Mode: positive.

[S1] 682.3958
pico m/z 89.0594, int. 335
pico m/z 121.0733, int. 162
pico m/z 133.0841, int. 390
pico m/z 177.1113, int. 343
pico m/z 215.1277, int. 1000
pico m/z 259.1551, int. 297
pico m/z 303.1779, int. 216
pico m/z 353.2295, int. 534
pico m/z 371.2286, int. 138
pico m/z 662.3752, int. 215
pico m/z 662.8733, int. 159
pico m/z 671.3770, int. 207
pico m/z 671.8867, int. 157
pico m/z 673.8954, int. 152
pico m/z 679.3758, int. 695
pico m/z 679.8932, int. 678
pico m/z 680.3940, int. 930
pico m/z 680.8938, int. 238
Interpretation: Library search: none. No formula scored well. By mass alone: 89.0594 C4H9O2+. Possible markers: 89.0594 (polyethylene glycol unit). Eluted at 243 s.

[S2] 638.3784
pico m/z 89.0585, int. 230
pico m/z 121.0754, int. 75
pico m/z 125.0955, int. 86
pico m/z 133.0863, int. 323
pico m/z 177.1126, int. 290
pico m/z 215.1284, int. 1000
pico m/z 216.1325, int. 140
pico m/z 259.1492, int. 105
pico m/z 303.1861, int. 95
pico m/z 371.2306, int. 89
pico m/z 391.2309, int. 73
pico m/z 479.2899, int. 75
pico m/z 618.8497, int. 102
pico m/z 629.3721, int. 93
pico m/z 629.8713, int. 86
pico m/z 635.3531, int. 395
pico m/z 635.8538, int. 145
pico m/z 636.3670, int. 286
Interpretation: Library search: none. No formula scored well. Eluted at 241 s.

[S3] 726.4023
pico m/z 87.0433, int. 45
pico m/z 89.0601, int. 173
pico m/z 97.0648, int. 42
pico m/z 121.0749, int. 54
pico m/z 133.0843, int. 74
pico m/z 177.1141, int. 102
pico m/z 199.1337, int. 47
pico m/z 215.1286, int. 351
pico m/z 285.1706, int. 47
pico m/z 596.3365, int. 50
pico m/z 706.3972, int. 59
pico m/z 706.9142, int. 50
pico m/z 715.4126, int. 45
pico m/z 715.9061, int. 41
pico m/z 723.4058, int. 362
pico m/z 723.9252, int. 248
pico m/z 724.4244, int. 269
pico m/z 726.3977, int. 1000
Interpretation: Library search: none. No formula scored well. Mass differences fit HF to 706.3972. By mass alone: 97.0648 C6H9O+, 89.0601 C4H9O2+. Possible markers: 89.0601 (polyethylene glycol unit). Eluted at 244 s.

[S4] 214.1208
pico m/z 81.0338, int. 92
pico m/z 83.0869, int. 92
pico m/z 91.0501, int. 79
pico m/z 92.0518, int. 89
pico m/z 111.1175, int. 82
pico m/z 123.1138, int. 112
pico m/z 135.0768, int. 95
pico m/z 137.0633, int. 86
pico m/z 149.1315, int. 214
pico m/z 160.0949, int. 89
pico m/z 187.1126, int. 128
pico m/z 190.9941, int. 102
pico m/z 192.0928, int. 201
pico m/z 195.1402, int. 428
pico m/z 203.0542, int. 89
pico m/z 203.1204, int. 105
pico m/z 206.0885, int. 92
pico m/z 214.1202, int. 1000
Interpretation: Best ion formula, uncertain: C12H17NNaO+. This ion alone may not settle the call. Eluted at 242 s.

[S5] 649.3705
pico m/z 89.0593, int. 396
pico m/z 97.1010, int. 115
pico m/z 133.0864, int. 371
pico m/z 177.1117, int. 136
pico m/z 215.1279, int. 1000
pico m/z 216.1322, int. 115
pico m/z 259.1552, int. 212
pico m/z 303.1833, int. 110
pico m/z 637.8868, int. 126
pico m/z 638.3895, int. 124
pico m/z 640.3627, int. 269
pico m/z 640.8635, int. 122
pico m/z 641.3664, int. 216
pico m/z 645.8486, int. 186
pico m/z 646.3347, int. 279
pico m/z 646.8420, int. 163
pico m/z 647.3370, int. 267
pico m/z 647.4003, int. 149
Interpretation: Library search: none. No formula scored well. By mass alone: 97.1010 C7H13+, 89.0593 C4H9O2+. Possible markers: 89.0593 (polyethylene glycol unit). Eluted at 242 s.

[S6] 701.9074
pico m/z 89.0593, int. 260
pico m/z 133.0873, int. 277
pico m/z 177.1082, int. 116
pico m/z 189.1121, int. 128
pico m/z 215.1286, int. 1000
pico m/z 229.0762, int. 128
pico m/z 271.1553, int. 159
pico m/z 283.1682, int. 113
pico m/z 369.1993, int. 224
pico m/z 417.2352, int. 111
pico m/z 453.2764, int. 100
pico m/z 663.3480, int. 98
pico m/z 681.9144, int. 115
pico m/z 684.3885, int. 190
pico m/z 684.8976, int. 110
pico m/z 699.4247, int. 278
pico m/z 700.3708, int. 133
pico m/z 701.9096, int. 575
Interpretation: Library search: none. No formula scored well. By mass alone: 89.0593 C4H9O2+. Possible markers: 89.0593 (polyethylene glycol unit). Eluted at 243 s.

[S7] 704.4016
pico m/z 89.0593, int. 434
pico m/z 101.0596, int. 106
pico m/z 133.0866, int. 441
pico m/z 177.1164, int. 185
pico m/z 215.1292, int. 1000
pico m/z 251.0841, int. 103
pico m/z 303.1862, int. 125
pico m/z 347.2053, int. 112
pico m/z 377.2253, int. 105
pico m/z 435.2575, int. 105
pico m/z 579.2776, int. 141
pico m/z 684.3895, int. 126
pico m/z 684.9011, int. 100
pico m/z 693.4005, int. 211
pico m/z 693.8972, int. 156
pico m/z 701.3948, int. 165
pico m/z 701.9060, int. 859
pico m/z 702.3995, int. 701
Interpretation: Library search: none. No formula scored well. By mass alone: 89.0593 C4H9O2+. Possible markers: 89.0593 (polyethylene glycol unit). Eluted at 244 s.

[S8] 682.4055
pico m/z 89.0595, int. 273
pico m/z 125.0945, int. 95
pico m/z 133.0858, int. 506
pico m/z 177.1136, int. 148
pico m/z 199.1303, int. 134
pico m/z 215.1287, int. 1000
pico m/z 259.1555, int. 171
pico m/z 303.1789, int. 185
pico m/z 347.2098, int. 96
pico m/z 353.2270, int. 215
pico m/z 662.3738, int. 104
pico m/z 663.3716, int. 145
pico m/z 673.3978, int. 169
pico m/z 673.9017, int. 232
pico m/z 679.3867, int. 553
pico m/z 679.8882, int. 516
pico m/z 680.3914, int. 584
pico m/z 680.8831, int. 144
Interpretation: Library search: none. No formula scored well. By mass alone: 89.0595 C4H9O2+. Possible markers: 89.0595 (polyethylene glycol unit). Eluted at 244 s.
